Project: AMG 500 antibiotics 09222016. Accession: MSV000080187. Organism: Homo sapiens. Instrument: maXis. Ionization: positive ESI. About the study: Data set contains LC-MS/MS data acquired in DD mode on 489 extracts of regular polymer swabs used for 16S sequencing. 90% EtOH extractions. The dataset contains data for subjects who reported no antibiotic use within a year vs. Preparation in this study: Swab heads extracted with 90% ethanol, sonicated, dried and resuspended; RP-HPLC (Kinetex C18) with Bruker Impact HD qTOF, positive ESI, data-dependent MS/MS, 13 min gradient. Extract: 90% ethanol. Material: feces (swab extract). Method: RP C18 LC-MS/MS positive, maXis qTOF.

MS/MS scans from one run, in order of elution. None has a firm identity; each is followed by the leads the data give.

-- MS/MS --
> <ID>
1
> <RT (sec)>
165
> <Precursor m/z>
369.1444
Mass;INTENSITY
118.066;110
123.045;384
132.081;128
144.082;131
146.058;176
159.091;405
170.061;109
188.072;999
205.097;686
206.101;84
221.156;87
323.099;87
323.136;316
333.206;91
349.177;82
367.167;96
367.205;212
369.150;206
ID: By mass alone: 159.091 C10H11N2+, 118.066 C8H8N+.

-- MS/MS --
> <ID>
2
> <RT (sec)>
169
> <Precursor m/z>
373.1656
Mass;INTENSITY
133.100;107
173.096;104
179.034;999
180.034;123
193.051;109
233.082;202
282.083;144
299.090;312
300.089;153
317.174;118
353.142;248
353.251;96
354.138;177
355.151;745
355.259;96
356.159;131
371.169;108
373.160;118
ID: No confident match or formula.

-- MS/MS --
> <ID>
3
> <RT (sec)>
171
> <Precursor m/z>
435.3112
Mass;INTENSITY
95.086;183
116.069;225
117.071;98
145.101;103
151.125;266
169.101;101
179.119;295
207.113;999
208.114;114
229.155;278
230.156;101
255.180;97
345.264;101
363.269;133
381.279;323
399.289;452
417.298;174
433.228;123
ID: Best ion formula, uncertain: C26H43O5+. This scan alone may not settle the call. Much of the strong signal is not assigned to this ion.

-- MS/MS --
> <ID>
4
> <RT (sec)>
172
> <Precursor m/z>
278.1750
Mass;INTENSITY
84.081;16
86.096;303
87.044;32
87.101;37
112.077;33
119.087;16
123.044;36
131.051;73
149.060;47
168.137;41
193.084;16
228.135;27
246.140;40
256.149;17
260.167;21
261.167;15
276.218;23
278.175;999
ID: Ion C16H24NO3+, likely [M+H]+ of C16H23NO3; structure open. Confidence 0.88.
Structure candidates for C16H23NO3 [M+H]+, most likely first: O=C(CCCCc1ccc(O)c(O)c1)N1CCCCC1 (0.14) | not listed (0.86)
Peaks: 84.081 C5H10N+ | 86.096 C5H12N+ | 87.044 C4H7O2+ | 123.044 C7H7O2+ | 149.060 C9H9O2+ | 168.137 C10H18NO+ | 278.175 C16H24NO3+ (precursor)

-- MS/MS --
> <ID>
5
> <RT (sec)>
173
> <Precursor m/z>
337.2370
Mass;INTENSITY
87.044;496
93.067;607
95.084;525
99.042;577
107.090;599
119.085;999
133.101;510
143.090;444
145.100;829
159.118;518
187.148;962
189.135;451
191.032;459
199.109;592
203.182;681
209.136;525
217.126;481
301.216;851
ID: Ion formula C20H33O4+; adduct and structure open. Much of the strong signal is not assigned to this ion.

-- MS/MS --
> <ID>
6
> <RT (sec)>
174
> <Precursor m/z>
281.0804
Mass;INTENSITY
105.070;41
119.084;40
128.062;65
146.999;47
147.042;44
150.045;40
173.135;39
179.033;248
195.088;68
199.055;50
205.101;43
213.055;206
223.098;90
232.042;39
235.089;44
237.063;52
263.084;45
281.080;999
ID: Best ion formula, uncertain: C17H13O4+.

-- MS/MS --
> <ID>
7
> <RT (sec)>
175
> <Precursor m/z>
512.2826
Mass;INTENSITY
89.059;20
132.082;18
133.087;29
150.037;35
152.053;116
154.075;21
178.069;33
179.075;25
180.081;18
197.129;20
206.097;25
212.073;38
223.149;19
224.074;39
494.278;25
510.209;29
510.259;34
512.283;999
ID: By mass alone: 89.059 C4H9O2+.

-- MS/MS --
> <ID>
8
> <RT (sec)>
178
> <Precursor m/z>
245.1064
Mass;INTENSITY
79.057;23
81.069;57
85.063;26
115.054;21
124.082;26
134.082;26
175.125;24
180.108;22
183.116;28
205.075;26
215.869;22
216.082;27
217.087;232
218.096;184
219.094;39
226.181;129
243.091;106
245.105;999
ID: Neutral losses: HCN to 218.096. By mass alone: 115.054 C9H7+, 81.069 C6H9+.

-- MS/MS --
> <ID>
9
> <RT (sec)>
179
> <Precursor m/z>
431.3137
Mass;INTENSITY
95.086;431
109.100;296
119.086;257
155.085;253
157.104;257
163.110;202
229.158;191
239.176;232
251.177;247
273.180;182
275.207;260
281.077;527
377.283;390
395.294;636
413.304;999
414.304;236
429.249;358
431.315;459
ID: Best ion formula, uncertain: C27H43O4+. The call may need more than this one scan.

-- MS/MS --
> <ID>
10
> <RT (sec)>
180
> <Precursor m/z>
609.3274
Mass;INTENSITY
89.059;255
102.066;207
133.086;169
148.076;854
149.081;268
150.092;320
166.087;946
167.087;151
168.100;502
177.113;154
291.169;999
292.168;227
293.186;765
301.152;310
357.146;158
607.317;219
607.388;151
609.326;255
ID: Ion C33H45N4O7+, likely [M+H]+ of C33H44N4O7; structure open. Class: Tetrapyrroles and derivatives. This scan alone may not settle the call. Confidence 0.79.
Structure candidates for C33H44N4O7 [M+H]+, most likely first: CCC1=C(C)C(Cc2[nH]c(Cc3[nH]c(CC4NC(=O)C(C)=C4CCO)c(C)c3CCC(=O)O)c(CCC(=O)O)c2C)NC1=O (0.22) | CC=C1C(=O)NC(Cc2[nH]c(Cc3[nH]c(=CC4NC(=O)C(C)C4CC)c(=CO)c3CCC(=O)O)c(CCC(=O)O)c2C)C1C (0.03) | CCC1C(=O)NC(Cc2[nH]c(Cc3[nH]c(C=C4NC(=O)C(C)C4CC)c(C)c3CCC(=O)O)c(CCC(=O)O)c2C)C1=CO (0.03) | not listed (0.72)
Peaks: 102.066 C3H8N3O+ | 148.076 C9H10NO+ | 150.092 C9H12NO+ | 166.087 C9H12NO2+ | 168.100 C7H12N4O+• | 291.169 C16H23N2O3+ | 292.168 C20H22NO+ | 293.186 C16H25N2O3+ | 301.152 C14H23NO6+• | 357.146 C22H19N3O2+• | 609.326 C33H45N4O7+ (precursor)

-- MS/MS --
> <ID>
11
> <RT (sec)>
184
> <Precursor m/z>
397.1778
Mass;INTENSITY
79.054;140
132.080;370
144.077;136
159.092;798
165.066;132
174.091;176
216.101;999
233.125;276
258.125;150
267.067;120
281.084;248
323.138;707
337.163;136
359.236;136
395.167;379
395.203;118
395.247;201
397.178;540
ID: By mass alone: 159.092 C10H11N2+, 132.080 C9H10N+, 79.054 C6H7+.

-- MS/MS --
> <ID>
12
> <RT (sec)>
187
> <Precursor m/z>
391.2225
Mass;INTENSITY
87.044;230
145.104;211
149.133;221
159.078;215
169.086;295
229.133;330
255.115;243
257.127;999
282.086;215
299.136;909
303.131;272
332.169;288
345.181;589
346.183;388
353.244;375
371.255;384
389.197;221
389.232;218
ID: Neutral losses: C2H6O to 345.181. By mass alone: 169.086 C9H13O3+, 149.133 C11H17+, 87.044 C4H7O2+.

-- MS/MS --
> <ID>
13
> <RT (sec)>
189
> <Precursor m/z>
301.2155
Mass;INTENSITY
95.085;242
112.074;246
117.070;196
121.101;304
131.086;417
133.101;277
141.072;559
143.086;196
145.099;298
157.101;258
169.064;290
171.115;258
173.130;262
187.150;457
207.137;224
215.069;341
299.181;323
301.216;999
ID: Ion formula C20H29O2+; adduct and structure open.

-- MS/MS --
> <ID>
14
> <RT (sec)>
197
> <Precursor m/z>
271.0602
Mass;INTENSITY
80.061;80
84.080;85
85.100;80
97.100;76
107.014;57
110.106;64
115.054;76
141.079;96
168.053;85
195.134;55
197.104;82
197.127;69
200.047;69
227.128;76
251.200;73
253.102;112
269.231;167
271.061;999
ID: By mass alone: 115.054 C9H7+.

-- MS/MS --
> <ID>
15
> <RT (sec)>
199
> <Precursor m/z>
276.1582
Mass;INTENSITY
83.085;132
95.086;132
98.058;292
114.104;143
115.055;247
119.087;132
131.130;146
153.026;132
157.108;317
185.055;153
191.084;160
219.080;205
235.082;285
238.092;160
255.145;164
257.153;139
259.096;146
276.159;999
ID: Best ion formula, uncertain: C16H22NO3+. This scan alone may not settle the call.

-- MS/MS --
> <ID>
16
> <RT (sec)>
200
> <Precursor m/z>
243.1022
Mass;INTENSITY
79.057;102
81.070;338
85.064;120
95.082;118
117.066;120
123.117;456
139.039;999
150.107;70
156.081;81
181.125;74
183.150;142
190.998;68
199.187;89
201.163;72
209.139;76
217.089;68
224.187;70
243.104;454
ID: Best ion formula, uncertain: C15H15O3+. Confidence 0.61.
Peaks: 81.070 C6H9+ | 85.064 C5H9O+ | 139.039 C7H7O3+ | 243.104 C15H15O3+ (precursor)

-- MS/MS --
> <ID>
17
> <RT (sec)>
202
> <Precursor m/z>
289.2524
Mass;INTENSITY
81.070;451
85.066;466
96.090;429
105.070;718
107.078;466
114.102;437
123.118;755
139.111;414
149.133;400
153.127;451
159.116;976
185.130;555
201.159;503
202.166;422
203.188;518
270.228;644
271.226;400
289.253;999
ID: Ion formula C20H33O+; adduct and structure open. Much of the strong signal is not assigned to this ion.

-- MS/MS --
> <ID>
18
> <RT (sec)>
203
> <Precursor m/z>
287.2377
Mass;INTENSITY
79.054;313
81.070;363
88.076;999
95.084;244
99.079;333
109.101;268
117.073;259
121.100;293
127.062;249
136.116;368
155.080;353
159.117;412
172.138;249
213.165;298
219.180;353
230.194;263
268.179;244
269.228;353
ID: Best ion formula, uncertain: C20H31O+. Much of the strong signal is not assigned to this ion.

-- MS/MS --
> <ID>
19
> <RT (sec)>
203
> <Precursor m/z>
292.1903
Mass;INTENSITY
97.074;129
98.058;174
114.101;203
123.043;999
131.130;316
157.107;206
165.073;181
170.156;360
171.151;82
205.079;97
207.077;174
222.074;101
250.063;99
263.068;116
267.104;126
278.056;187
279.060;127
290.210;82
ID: Best ion formula, uncertain: C17H26NO3+.

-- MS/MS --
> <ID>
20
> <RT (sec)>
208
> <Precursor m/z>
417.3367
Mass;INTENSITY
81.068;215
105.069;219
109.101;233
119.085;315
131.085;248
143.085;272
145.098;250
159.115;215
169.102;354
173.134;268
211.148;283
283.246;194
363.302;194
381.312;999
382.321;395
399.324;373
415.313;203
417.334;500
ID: Ion formula C27H45O3+; adduct and structure open.

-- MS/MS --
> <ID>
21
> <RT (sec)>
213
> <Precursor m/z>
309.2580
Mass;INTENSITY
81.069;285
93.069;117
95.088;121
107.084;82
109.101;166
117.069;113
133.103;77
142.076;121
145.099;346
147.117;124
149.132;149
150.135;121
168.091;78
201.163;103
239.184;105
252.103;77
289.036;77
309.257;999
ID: Best ion formula, uncertain: C23H33+. May be an in-source fragment.

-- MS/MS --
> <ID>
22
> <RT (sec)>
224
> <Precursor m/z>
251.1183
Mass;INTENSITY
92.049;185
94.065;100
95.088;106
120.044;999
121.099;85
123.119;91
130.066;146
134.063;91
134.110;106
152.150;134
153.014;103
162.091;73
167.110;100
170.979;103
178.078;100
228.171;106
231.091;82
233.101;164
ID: Ion C16H15N2O+, likely [M+H]+ of C16H14N2O; structure open. Confidence 0.79.
Peaks: 92.049 C6H6N+ | 94.065 C6H8N+ | 120.044 C7H6NO+ | 130.066 C9H8N+ | 162.091 C10H12NO+ (C6H3N lost) | 178.078 C14H10+•

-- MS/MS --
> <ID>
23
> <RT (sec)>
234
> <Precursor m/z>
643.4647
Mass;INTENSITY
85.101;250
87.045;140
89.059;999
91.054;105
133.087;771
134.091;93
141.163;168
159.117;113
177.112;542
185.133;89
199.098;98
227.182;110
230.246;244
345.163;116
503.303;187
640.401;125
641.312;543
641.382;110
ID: By mass alone: 159.117 C12H15+, 141.163 C10H21+, 91.054 C7H7+, 89.059 C4H9O2+, 87.045 C4H7O2+, 85.101 C6H13+.

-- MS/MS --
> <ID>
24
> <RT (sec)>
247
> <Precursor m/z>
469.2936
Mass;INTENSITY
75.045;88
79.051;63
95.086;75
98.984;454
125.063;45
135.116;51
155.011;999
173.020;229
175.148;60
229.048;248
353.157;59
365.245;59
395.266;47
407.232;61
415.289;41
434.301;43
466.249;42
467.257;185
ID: Best ion formula, uncertain: C22H46O8P+. Confidence 0.57.
Peaks: 75.045 C3H7O2+ | 95.086 C7H11+ | 98.984 H4O4P+ | 135.116 C10H15+ | 155.011 C3H8O5P+ | 173.020 C3H10O6P+ | 175.148 C13H19+ | 229.048 C6H14O7P+ | 365.245 C18H38O5P+

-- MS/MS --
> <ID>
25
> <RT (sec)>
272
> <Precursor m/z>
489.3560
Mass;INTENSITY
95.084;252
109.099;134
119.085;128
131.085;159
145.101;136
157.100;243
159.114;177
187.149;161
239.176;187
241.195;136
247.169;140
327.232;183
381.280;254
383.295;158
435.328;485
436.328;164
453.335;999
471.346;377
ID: Ion C30H49O5+, likely [M+H]+ of C30H48O5; structure open. Confidence 0.79.
Structure candidates for C30H48O5 [M+H]+, most likely first: CC1CC2OC3(OC2C(C)(C)O)C1C1(C)CCC24CC25CCC(O)C(C)(C)C5CCC4C1(C)C3O (0.32) | CC1CC(C2OC2(C)C)OC2(O)C1C1(C)CCC34CC35CCC(O)C(C)(C)C5CCC4C1(C)C2O (0.05) | not listed (0.63)
Peaks: 119.085 C9H11+ | 131.085 C10H11+ | 145.101 C11H13+ | 157.100 C12H13+ | 187.149 C14H19+ | 241.195 C18H25+ | 247.169 C16H23O2+ | 327.232 C22H31O2+ | 383.295 C26H39O2+ | 453.335 C30H45O3+ (2 H2O lost) | 471.346 C30H47O4+ (H2O lost)
